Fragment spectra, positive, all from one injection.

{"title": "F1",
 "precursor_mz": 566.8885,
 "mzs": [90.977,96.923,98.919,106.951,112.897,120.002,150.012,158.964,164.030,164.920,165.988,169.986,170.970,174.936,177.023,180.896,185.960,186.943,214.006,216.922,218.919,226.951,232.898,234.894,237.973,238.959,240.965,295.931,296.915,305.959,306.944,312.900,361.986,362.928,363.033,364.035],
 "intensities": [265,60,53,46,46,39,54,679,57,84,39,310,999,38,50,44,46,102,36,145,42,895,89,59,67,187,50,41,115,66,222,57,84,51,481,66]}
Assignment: Likely inorganic or metal-containing ion. (p = 0.65). RT = 38 s

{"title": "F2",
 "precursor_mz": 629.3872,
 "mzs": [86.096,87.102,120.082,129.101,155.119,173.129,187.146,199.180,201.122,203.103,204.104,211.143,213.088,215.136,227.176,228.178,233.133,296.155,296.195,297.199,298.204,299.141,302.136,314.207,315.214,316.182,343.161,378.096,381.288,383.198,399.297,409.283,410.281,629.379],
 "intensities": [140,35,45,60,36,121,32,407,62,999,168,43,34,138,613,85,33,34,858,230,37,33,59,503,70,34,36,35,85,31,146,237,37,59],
 "ion": ["C5H12N+","","","","","C8H17N2O2+","","","","C8H15N2O4+","","C11H19N2O2+","","","C12H23N2O2+","","","","C13H24N6O2+•","","","","","C15H28N3O4+","C13H27N6O3+","","","","","","C20H39N4O4+","C23H39NO5+•","",""]}
Assignment: Ion C29H53N6O9+, likely [M+H]+ of C29H52N6O9; structure open. (p = 0.74). RT = 249 s.
Ranked candidates for C29H52N6O9 [M+H]+: 0.09 CCC(C)C(NC(=O)C(N)CO)C(=O)NC(C(=O)NC(C(=O)NC(CO)C(=O)N1CCCC1C(=O)O)C(C)CC)C(C)CC (in silico); 0.04 CCC(C)C(NC(=O)C(CO)NC(=O)C(CC(C)C)NC(=O)C(N)CC(C)C)C(=O)N1CCCC1C(=O)NC(CO)C(=O)O (in silico); 0.87 not listed

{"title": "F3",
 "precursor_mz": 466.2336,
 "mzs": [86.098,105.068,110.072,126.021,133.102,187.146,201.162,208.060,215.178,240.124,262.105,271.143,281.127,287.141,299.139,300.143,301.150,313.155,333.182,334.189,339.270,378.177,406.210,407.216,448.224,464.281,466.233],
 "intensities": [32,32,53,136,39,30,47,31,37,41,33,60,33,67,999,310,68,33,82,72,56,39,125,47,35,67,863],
 "ion": ["","","C5H8N3+","","","","","","","C12H18NO4+","","","","","C17H19N2O3+","","","","","","","","","","","","C26H32N3O5+ precursor"]}
Assignment: Tentative composition C26H32N3O5+. (p = 0.52). RT = 284 s

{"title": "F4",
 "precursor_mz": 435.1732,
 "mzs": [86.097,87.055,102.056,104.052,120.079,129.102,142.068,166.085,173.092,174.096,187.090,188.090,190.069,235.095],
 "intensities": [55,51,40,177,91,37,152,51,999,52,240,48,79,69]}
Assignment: Low-mass fragments fit 173.092 C7H13N2O3+, 87.055 C3H7N2O+, 86.097 C5H12N+. Formula: undetermined. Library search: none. RT = 209 s

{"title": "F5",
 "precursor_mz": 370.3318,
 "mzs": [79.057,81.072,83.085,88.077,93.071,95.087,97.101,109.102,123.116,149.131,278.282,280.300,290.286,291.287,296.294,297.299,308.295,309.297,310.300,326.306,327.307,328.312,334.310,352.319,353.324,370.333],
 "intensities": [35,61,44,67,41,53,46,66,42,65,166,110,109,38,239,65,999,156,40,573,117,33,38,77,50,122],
 "ion": ["","","C6H11+","C4H10NO+","","","C7H13+","","C9H15+","","","C19H38N+ (loss of C3H6O3)","","","C19H38NO+ (loss of C3H6O2)","","C20H38NO+ (loss of C2H6O2)","","","C20H40NO2+ (loss of C2H4O)","","","","","","C22H44NO3+ precursor"]}
Assignment: Tentative composition C22H44NO3+. (p = 0.80). RT = 387 s

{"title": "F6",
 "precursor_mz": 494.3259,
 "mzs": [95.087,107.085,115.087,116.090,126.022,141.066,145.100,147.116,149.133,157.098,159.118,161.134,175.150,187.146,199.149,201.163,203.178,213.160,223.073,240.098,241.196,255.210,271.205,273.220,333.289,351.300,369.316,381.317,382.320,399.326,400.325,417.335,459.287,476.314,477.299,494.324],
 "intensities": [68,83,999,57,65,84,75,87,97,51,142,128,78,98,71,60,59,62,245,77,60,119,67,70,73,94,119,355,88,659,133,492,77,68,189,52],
 "ion": ["","C8H11+","C5H11N2O+","","C2H8NO3S+","C6H9N2O2+","","C11H15+","C11H17+","C7H13N2O2+","C12H15+","","","","C15H19+","C15H21+","","C11H21N2O2+","","C10H14N3O4+","","C19H27+","C19H27O+","","","C21H39N2O2+","","","","","","","C23H43N2O5S+ (loss of H2O + NH3)","","C23H45N2O6S+ (loss of NH3)","C23H48N3O6S+ precursor"]}
Assignment: Ion C23H48N3O6S+, likely [M+H]+ of C23H47N3O6S; structure open. Class: Carboxylic acids and derivatives. A better scan would help confirm this. (p = 0.93). RT = 348 s.
Ranked candidates for C23H47N3O6S [M+H]+: 0.19 CCCCCCCCCCCCCC(O)CC(=O)NC(CCCN)C(=O)NCCS(=O)(=O)O (in silico); 0.81 not listed

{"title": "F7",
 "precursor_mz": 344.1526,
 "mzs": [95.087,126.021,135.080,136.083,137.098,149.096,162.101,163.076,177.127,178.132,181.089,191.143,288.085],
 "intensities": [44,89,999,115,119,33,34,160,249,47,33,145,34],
 "ion": ["","","C9H11O+","","","","","C10H11O2+","C12H17O+","","","C13H19O+",""]}
Assignment: Tentative composition C16H26NO5S+. (p = 0.84). RT = 283 s

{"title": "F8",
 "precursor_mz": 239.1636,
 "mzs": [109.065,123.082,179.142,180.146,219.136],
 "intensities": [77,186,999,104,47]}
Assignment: Mass differences fit C2H4O2 to 179.142. Low-mass fragments fit 109.065 C7H9O+. Formula: undetermined. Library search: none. RT = 402 s

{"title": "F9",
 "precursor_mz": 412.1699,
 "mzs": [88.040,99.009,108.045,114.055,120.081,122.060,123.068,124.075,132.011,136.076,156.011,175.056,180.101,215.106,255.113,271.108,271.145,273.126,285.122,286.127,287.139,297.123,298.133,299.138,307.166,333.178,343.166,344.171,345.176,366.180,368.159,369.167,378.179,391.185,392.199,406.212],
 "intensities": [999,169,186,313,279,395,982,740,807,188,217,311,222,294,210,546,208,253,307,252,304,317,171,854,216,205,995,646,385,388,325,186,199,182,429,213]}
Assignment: Low-mass fragments fit 136.076 C8H10NO+, 122.060 C7H8NO+, 120.081 C8H10N+, 114.055 C5H8NO2+, 108.045 C6H6NO+. Commonly read as 136.076 (tyrosine immonium), 120.081 (phenylalanine immonium), though other structures fit. Formula: undetermined. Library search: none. RT = 260 s

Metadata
Organism or sample type: Kyphosus sandwicensis
Instrument: maXis
Preparation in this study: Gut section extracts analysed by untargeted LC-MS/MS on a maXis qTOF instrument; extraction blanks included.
Material: gut (foregut or midgut)
Treatment: mixed Sargassum and Gracilaria diet
Setting: farmed
Data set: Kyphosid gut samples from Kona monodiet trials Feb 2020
Keywords: fish, seaweed, digestion, metabolomics
MassIVE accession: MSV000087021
